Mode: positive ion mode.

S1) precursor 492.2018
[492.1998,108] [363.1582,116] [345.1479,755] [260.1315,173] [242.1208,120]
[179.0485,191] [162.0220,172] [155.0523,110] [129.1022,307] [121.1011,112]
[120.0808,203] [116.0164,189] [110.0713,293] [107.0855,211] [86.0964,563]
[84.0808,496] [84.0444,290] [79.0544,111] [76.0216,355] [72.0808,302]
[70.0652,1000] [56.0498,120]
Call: Precursor loses C5H7NO3 to 363.1582. Fragments with one fitting formula: 129.1022 C6H13N2O+, 121.1011 C9H13+, 120.0808 C8H10N+, 110.0713 C5H8N3+, 107.0855 C8H11+, 86.0964 C5H12N+, 84.0808 C5H10N+, 84.0444 C4H6NO+, 79.0544 C6H7+, 72.0808 C4H10N+, 70.0652 C4H8N+, 56.0498 C3H6N+. No formula scored well. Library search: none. Elutes at 137 s.

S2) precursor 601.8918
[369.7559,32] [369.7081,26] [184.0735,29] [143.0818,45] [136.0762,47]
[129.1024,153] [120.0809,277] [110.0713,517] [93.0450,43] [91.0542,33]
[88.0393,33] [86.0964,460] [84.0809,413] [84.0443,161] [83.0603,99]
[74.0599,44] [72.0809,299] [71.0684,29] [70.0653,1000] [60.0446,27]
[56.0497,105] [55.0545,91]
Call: Fragments with one fitting formula: 129.1024 C6H13N2O+, 120.0809 C8H10N+, 110.0713 C5H8N3+, 86.0964 C5H12N+, 84.0809 C5H10N+, 84.0443 C4H6NO+, 83.0603 C4H7N2+, 72.0809 C4H10N+, 70.0653 C4H8N+, 56.0497 C3H6N+, 55.0545 C4H7+. No formula scored well. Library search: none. Elutes at 146 s.

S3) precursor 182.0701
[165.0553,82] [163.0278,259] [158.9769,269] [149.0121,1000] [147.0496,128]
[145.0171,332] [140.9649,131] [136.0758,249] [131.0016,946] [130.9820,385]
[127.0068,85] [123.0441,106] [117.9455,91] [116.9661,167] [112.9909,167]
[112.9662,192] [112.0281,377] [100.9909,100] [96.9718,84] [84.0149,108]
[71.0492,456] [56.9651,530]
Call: Fragments with one fitting formula: 136.0758 C8H10NO+, 123.0441 C7H7O2+, 71.0492 C4H7O+. No formula scored well. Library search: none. Elutes at 86 s.

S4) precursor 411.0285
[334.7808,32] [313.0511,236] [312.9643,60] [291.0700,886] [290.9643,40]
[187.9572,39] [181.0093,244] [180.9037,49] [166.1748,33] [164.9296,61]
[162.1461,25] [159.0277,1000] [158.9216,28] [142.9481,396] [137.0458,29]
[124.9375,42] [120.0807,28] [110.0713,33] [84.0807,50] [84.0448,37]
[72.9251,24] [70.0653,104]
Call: Precursor loses H3PO4 to 313.0511. Fragments with one fitting formula: 84.0807 C5H10N+, 70.0653 C4H8N+. No formula scored well. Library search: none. Elutes at 29 s.

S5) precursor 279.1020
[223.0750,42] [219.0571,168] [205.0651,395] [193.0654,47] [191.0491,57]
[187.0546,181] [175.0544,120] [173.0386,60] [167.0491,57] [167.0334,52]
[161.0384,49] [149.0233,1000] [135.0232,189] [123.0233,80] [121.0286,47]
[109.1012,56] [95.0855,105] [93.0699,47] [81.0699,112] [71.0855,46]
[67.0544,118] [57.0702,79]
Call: Tentatively gamma-Glutamylmethionine, CSCCC(NC(=O)CCC(N)C(=O)O)C(=O)O or a related isomer (C10H18N2O5S, [M+H]+). The call may need more than this one scan. Estimated probability 0.50. Elutes at 95 s.
Annotated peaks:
  57.0702 = C4H9+
  67.0544 = C5H7+
  71.0855 = C5H11+
  81.0699 = C6H9+
  93.0699 = C7H9+
  95.0855 = C7H11+
  109.1012 = C8H13+
  121.0286 = C7H5O2+
  135.0232 = C3H7N2O2S+
  149.0233 = C8H5O3+
  161.0384 = C5H9N2O2S+
  167.0334 = C8H7O4+
  167.0491 = C4H11N2O3S+
  173.0386 = C6H9N2O2S+
  175.0544 = C6H11N2O2S+
  187.0546 = C7H11N2O2S+ (loss of C3H8O3)
  191.0491 = C6H11N2O3S+ (loss of C4H8O2)
  205.0651 = C7H13N2O3S+ (loss of C3H6O2)
  223.0750 = C7H15N2O4S+ (loss of C3H4O)
Ranked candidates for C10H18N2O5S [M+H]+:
  gamma-Glutamylmethionine, CSCCC(NC(=O)CCC(N)C(=O)O)C(=O)O, p=18%
  not listed, p=82%

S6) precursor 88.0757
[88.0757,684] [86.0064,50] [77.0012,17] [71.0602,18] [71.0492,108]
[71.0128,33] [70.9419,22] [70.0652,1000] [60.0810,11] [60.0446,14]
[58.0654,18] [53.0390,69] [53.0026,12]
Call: Ion C4H10NO+, likely [M+H]+ of C4H9NO; structure open. This scan alone may not settle the call. Estimated probability 0.91. Elutes at 13 s.
Annotated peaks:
  53.0390 = C4H5+ (loss of H2O + NH3)
  70.0652 = C4H8N+ (loss of H2O)
  71.0492 = C4H7O+ (loss of NH3)
  88.0757 = C4H10NO+ precursor
Ranked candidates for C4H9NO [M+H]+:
  2-(1-Aziridinyl)ethanol, OCCN1CC1, p=8%
  pyrrolidin-3-ol, OC1CCNC1, p=4%
  not listed, p=88%

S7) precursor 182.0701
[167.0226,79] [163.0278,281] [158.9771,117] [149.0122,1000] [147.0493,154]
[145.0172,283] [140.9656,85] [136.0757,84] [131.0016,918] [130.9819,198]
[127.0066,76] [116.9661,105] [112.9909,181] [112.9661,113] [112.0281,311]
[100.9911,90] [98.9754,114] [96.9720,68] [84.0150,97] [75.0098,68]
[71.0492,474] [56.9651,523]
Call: Fragments with one fitting formula: 136.0757 C8H10NO+, 71.0492 C4H7O+. No formula scored well. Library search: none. Elutes at 110 s.

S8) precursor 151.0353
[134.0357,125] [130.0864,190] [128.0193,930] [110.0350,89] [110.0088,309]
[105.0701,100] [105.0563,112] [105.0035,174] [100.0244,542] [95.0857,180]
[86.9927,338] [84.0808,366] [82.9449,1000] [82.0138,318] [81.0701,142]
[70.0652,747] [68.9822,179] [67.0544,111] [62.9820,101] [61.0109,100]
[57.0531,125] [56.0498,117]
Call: Fragments with one fitting formula: 67.0544 C5H7+. No formula scored well. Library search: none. Elutes at 15 s.

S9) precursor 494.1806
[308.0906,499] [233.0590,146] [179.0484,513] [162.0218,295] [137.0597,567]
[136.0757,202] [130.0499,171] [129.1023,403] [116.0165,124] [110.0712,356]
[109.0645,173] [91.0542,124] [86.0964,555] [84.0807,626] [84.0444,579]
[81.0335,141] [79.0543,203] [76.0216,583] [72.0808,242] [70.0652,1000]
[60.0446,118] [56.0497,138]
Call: Fragments with one fitting formula: 136.0757 C8H10NO+, 130.0499 C5H8NO3+, 129.1023 C6H13N2O+, 110.0712 C5H8N3+, 109.0645 C7H9O+, 91.0542 C7H7+, 86.0964 C5H12N+, 84.0807 C5H10N+, 84.0444 C4H6NO+, 81.0335 C5H5O+, 79.0543 C6H7+, 72.0808 C4H10N+, 70.0652 C4H8N+, 60.0446 C2H6NO+, 56.0497 C3H6N+. Ranked ion formulas (unconfirmed): C19H32N3O10S+ (100% of fragment height). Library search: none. Elutes at 125 s.

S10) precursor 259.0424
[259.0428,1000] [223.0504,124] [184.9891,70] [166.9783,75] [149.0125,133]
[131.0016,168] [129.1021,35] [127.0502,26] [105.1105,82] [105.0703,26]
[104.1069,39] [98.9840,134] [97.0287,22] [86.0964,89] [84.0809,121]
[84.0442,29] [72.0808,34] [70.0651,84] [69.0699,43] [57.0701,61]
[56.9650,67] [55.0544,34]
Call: Fragments with one fitting formula: 127.0502 C5H7N2O2+, 105.0703 C8H9+, 97.0287 C5H5O2+, 84.0442 C4H6NO+, 57.0701 C4H9+, 55.0544 C4H7+. No formula scored well. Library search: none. Elutes at 42 s.

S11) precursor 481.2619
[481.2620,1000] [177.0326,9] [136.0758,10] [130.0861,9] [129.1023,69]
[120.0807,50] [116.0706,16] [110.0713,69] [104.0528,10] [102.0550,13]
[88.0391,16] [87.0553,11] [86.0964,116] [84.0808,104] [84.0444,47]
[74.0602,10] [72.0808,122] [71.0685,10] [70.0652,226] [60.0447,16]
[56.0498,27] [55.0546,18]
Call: Fragments with one fitting formula: 129.1023 C6H13N2O+, 120.0807 C8H10N+, 116.0706 C5H10NO2+, 110.0713 C5H8N3+, 102.0550 C4H8NO2+, 88.0391 C3H6NO2+, 87.0553 C3H7N2O+, 86.0964 C5H12N+, 84.0808 C5H10N+, 84.0444 C4H6NO+, 72.0808 C4H10N+, 70.0652 C4H8N+, 60.0447 C2H6NO+, 56.0498 C3H6N+, 55.0546 C4H7+. Ranked ion formulas (unconfirmed): C18H37N6O9+ (95% of fragment height). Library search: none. Elutes at 136 s.

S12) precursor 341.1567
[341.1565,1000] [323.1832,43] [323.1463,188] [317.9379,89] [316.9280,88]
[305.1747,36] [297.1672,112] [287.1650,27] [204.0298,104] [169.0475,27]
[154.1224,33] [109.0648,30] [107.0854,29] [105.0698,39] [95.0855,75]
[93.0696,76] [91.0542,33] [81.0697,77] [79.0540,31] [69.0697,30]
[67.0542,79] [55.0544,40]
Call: Ion formula probably C15H26NaO7+. Estimated probability 0.60. Elutes at 146 s.
Annotated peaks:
  55.0544 = C4H7+
  67.0542 = C5H7+
  69.0697 = C5H9+
  79.0540 = C6H7+
  81.0697 = C6H9+
  91.0542 = C7H7+
  93.0696 = C7H9+
  95.0855 = C7H11+
  105.0698 = C8H9+
  107.0854 = C8H11+
  109.0648 = C7H9O+
  169.0475 = C6H10NaO4+
  297.1672 = C14H26NaO5+ (loss of CO2)
  323.1463 = C15H24NaO6+ (loss of H2O)
  341.1565 = C15H26NaO7+ precursor

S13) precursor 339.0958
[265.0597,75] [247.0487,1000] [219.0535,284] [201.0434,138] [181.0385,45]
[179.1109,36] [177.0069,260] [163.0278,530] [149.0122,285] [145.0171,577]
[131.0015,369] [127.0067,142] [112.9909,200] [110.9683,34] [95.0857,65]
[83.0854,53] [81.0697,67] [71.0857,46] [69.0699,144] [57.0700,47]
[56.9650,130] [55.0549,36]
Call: Fragments with one fitting formula: 95.0857 C7H11+, 83.0854 C6H11+, 81.0697 C6H9+, 69.0699 C5H9+. No formula scored well. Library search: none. Elutes at 65 s.

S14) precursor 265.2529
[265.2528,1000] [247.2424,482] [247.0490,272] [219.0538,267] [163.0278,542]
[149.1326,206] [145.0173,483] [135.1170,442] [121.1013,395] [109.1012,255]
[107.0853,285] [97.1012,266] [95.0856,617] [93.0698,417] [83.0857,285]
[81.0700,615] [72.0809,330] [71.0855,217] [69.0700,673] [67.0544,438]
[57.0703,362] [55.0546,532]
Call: Precursor loses H2O to 247.2424. Fragments with one fitting formula: 149.1326 C11H17+, 135.1170 C10H15+, 121.1013 C9H13+, 109.1012 C8H13+, 107.0853 C8H11+, 97.1012 C7H13+, 95.0856 C7H11+, 93.0698 C7H9+, 83.0857 C6H11+, 81.0700 C6H9+, 71.0855 C5H11+, 69.0700 C5H9+, 67.0544 C5H7+, 57.0703 C4H9+, 55.0546 C4H7+. No formula scored well. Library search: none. Elutes at 69 s.

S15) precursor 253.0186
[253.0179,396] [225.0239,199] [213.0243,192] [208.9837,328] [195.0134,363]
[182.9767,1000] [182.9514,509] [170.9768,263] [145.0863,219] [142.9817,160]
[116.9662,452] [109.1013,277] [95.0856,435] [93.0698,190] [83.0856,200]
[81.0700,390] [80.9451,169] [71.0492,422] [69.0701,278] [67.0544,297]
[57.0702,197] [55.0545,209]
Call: Precursor loses CO to 225.0239. Fragments with one fitting formula: 67.0544 C5H7+. No formula scored well. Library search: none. Elutes at 104 s.

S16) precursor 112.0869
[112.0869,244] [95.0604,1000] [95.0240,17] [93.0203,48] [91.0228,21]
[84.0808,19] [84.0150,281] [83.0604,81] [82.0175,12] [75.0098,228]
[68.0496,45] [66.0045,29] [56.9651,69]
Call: Tentatively Histamine, NCCc1c[nH]cn1 (C5H9N3, [M+H]+). The call may need more than this one scan. Estimated probability 0.68. Elutes at 18 s.
Annotated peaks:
  68.0496 = C4H6N+ (loss of CH4N2)
  83.0604 = C4H7N2+ (loss of CH3N)
  95.0604 = C5H7N2+ (loss of NH3)
  112.0869 = C5H10N3+ precursor
Ranked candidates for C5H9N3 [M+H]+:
  Histamine, NCCc1c[nH]cn1, p=68%
  not listed, p=32%

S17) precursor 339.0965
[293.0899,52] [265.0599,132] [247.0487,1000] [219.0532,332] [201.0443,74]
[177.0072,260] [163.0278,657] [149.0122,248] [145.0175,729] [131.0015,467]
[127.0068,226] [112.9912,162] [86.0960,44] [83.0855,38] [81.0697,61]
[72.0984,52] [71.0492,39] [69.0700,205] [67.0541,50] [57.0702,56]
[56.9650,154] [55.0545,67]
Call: Fragments with one fitting formula: 81.0697 C6H9+, 69.0700 C5H9+, 57.0702 C4H9+, 55.0545 C4H7+. No formula scored well. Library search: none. Elutes at 91 s.

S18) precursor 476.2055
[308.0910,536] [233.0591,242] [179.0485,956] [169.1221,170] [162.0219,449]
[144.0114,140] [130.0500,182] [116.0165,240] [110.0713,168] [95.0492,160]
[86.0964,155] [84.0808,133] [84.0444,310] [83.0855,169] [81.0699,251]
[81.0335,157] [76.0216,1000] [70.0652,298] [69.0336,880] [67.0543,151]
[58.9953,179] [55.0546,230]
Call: Ion formula probably C20H34N3O8S+. Estimated probability 0.69. Elutes at 141 s.
Annotated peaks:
  55.0546 = C4H7+
  58.9953 = C2H3S+
  67.0543 = C5H7+
  69.0336 = C4H5O+
  70.0652 = C4H8N+
  76.0216 = C2H6NS+
  81.0335 = C5H5O+
  81.0699 = C6H9+
  83.0855 = C6H11+
  84.0444 = C4H6NO+
  84.0808 = C5H10N+
  86.0964 = C5H12N+
  95.0492 = C6H7O+
  110.0713 = C5H8N3+
  116.0165 = C4H6NOS+
  130.0500 = C5H8NO3+
  144.0114 = C5H6NO2S+
  162.0219 = C5H8NO3S+
  169.1221 = C10H17O2+
  308.0910 = C10H18N3O6S+
Ranked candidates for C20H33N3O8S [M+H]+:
  CCCCCC1OC1C(CC=O)SCC(NC(=O)CCC(N)C(=O)O)C(=O)NCC(=O)O (in silico), p=7%
  CCCCCC(O)C(C=CC=O)SCC(NC(=O)CCC(N)C(=O)O)C(=O)NCC(=O)O (in silico), p=4%
  not listed, p=89%

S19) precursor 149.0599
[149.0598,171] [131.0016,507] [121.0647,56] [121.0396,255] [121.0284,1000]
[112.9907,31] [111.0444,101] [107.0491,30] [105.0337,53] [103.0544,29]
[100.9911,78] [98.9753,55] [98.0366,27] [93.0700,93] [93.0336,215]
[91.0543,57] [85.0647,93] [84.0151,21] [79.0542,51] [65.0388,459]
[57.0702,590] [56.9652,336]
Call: Ion formula probably C9H9O2+. The call may need more than this one scan. Estimated probability 0.84. Elutes at 136 s.
Annotated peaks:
  65.0388 = C5H5+ (loss of C4H4O2)
  79.0542 = C6H7+ (loss of C3H2O2)
  91.0543 = C7H7+ (loss of C2H2O2)
  93.0336 = C6H5O+ (loss of C3H4O)
  93.0700 = C7H9+ (loss of C2O2)
  105.0337 = C7H5O+ (loss of C2H4O)
  111.0444 = C6H7O2+ (loss of C3H2)
  121.0284 = C7H5O2+ (loss of C2H4)
  121.0647 = C8H9O+ (loss of CO)
  149.0598 = C9H9O2+ precursor
Ranked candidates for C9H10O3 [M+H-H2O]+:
  Ethyl salicylate, CCOC(=O)c1ccccc1O, p=26%
  not listed, p=74%

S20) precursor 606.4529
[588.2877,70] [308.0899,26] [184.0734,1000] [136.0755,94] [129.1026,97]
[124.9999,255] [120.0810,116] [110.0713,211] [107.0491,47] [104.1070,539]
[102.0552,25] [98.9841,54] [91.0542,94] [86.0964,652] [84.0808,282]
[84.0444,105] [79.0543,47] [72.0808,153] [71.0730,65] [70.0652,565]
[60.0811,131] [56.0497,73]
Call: Fragments with one fitting formula: 136.0755 C8H10NO+, 129.1026 C6H13N2O+, 120.0810 C8H10N+, 110.0713 C5H8N3+, 104.1070 C5H14NO+, 91.0542 C7H7+, 86.0964 C5H12N+, 84.0808 C5H10N+, 84.0444 C4H6NO+, 72.0808 C4H10N+, 70.0652 C4H8N+, 60.0811 C3H10N+, 56.0497 C3H6N+. No formula scored well. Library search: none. Elutes at 147 s.

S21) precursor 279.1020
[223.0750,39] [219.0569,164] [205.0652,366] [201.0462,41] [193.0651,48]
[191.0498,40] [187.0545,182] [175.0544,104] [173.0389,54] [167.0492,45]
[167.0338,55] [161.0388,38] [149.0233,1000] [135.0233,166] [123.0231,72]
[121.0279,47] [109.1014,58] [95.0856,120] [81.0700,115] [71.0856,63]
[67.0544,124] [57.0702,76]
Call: Ion formula probably C10H19N2O5S+. The call may need more than this one scan. Estimated probability 0.53. Elutes at 60 s.
Annotated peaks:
  57.0702 = C4H9+
  67.0544 = C5H7+
  71.0856 = C5H11+
  81.0700 = C6H9+
  95.0856 = C7H11+
  109.1014 = C8H13+
  121.0279 = C7H5O2+
  135.0233 = C3H7N2O2S+
  149.0233 = C8H5O3+
  167.0338 = C8H7O4+
  167.0492 = C4H11N2O3S+
  173.0389 = C6H9N2O2S+
  175.0544 = C6H11N2O2S+
  187.0545 = C7H11N2O2S+ (loss of C3H8O3)
  193.0651 = C6H13N2O3S+ (loss of C4H6O2)
  205.0652 = C7H13N2O3S+ (loss of C3H6O2)
Ranked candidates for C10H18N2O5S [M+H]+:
  gamma-Glutamylmethionine, CSCCC(NC(=O)CCC(N)C(=O)O)C(=O)O, p=31%
  not listed, p=69%

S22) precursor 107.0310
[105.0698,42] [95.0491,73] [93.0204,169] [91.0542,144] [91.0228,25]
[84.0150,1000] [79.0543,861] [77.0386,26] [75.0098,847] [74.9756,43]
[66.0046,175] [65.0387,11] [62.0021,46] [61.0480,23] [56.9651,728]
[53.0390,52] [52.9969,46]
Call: No formula scored well. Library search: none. Elutes at 34 s.

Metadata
Sample origin: Mus musculus
MS platform: Q Exactive
Study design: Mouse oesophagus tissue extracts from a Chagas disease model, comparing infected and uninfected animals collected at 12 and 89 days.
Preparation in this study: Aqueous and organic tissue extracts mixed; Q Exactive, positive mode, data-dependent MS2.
Method: Q Exactive, positive mode, ddMS2
Material: oesophagus tissue
Extract: aqueous and organic extracts mixed
Project: Mice GIMap Oesophagus Positive
Repository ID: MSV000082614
